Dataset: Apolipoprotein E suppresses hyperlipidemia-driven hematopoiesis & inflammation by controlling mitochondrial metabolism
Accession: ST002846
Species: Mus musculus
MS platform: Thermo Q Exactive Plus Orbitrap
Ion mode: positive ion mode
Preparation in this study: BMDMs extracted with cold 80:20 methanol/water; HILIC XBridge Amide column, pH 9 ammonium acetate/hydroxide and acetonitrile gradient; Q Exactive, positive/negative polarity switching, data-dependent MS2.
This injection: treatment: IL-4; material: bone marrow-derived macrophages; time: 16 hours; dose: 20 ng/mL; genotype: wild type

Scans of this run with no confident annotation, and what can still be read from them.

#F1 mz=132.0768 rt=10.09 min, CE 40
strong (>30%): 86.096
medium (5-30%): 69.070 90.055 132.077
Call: Composition C4H10N3O2+; not identified further. Some main peaks are unassigned, so the spectrum may be mixed. The spectrum may be mixed.

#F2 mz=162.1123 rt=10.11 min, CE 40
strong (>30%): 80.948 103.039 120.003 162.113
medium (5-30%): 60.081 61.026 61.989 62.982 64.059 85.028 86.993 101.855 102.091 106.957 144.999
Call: Composition C7H16NO3+; not identified further.

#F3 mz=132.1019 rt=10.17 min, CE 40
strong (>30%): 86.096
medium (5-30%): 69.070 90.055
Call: [M+H]+ of C6H13NO2; a weak lead is Leucine, CC(C)CC(N)C(=O)O or something close to it. Class: Carboxylic acids and derivatives.
Chance of each structure for C6H13NO2 [M+H]+: Leucine, CC(C)CC(N)C(=O)O, p=0.27; Isoleucine, CCC(C)C(N)C(=O)O, p=0.10; something else, p=0.63
Peaks: 90.055 = C3H8NO2+ (loss of C3H6); 86.096 = C5H12N+ (loss of CH2O2); 69.070 = C5H9+ (loss of CH5NO2)

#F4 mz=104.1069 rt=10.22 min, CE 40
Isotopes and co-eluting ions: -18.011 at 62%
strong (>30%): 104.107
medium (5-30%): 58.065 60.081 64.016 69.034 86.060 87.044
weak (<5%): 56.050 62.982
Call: [M]+ of C5H14NO; best candidate, uncertain: Choline, C[N+](C)(C)CCO.

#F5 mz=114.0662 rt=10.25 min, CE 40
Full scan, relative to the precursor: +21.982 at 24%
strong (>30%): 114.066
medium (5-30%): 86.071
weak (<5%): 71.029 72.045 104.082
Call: [M+H]+ of C4H7N3O; probably Creatinine, CN1CC(=O)NC1=N or a near isomer.
Chance of each structure: Creatinine, CN1CC(=O)NC1=N as [M+H]+, p=0.36; Creatine, CN(CC(=O)O)C(=N)N as [M+H-H2O]+, p=0.05; something else, p=0.59
Peaks: 114.066 = C4H8N3O+ (precursor); 86.071 = C3H8N3+ (loss of CO); 72.045 = C3H6NO+ (loss of CH2N2)

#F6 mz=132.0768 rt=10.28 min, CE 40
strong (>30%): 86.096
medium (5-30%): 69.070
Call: Composition C4H10N3O2+; not identified further. Some main peaks are unassigned, so the spectrum may be mixed. The spectrum may be mixed.

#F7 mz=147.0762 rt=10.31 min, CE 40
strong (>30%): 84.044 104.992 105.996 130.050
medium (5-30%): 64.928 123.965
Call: [M+H]+ of C5H10N2O3, probably Glutamine, NC(=O)CCC(N)C(=O)O. Class: Carboxylic acids and derivatives. The spectrum may be mixed.
Chance of each structure for C5H10N2O3 [M+H]+: Glutamine, NC(=O)CCC(N)C(=O)O, p=0.85; [(1R)-1,4-diamino-4-oxobutyl] formate, NC(=O)CCC(N)OC=O, p=0.03; something else, p=0.12
Peaks: 130.050 = C5H8NO3+ (loss of NH3); 84.044 = C4H6NO+ (loss of CH5NO2)

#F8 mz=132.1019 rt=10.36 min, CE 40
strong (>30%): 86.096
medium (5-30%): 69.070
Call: [M+H]+ of C6H13NO2; a weak lead is Leucine, CC(C)CC(N)C(=O)O or something close to it. Class: Carboxylic acids and derivatives.
Chance of each structure for C6H13NO2 [M+H]+: Leucine, CC(C)CC(N)C(=O)O, p=0.27; Isoleucine, CCC(C)C(N)C(=O)O, p=0.10; something else, p=0.63
Peaks: 86.096 = C5H12N+ (loss of CH2O2); 69.070 = C5H9+ (loss of CH5NO2)

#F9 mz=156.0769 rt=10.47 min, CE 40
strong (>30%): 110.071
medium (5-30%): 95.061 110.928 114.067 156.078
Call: Ion C6H10N3O2+, likely [M+H]+ of C6H9N3O2; structure open.
Peaks: 156.078 = C6H10N3O2+ (precursor); 114.067 = C4H8N3O+ (loss of C2H2O); 110.071 = C5H8N3+ (loss of CH2O2); 95.061 = C5H7N2+ (loss of CH3NO2)

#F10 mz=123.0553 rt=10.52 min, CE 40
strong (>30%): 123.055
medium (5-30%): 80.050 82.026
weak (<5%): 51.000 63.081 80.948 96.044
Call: Composition C6H7N2O+; not identified further. The spectrum may be mixed.

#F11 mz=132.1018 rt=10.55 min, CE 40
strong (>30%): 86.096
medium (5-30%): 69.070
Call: [M+H]+ of C6H13NO2; a weak lead is Isoleucine, CCC(C)C(N)C(=O)O or something close to it. Class: Carboxylic acids and derivatives.
Chance of each structure for C6H13NO2 [M+H]+: Isoleucine, CCC(C)C(N)C(=O)O, p=0.26; Leucine, CC(C)CC(N)C(=O)O, p=0.09; Norleucine, CCCCC(N)C(=O)O, p=0.03; something else, p=0.62
Peaks: 86.096 = C5H12N+ (loss of CH2O2); 69.070 = C5H9+ (loss of CH5NO2)

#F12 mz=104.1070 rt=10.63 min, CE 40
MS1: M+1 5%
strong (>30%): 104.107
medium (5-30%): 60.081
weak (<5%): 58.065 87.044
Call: [M]+ of C5H14NO; a weak lead is Choline, C[N+](C)(C)CCO or something close to it. Class: Organonitrogen compounds.
Chance of each structure for C5H14NO [M]+: Choline, C[N+](C)(C)CCO, p=0.46; something else, p=0.54
Peaks: 104.107 = C5H14NO+ (precursor); 60.081 = C3H10N+ (loss of C2H4O); 58.065 = C3H8N+ (loss of C2H6O)

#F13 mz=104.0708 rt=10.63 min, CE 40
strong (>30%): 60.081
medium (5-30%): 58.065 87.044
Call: Ion C4H10NO2+, likely [M+H]+ of C4H9NO2; structure open. The spectrum may be mixed.
Peaks: 87.044 = C4H7O2+ (loss of NH3); 60.081 = C3H10N+ (loss of CO2); 58.065 = C3H8N+ (loss of CH2O2)

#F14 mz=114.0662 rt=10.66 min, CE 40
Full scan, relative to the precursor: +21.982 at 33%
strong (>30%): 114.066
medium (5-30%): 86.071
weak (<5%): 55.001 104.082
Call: Ion C4H8N3O+, likely [M+H]+ of C4H7N3O; structure open.
Chance of each structure for C4H7N3O [M+H]+: Creatinine, CN1CC(=O)NC1=N, p=0.11; something else, p=0.89
Peaks: 114.066 = C4H8N3O+ (precursor); 86.071 = C3H8N3+ (loss of CO)

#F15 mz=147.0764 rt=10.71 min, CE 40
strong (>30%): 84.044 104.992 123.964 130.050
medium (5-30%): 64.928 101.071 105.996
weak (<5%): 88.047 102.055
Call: [M+H]+ of C5H10N2O3; best candidate, uncertain: Glutamine, NC(=O)CCC(N)C(=O)O. Class: Carboxylic acids and derivatives. This scan alone may not settle the call. The spectrum may be mixed.
Chance of each structure for C5H10N2O3 [M+H]+: Glutamine, NC(=O)CCC(N)C(=O)O, p=0.63; something else, p=0.37
Peaks: 130.050 = C5H8NO3+ (loss of NH3); 102.055 = C4H8NO2+ (loss of CH3NO); 101.071 = C4H9N2O+ (loss of CH2O2); 84.044 = C4H6NO+ (loss of CH5NO2)
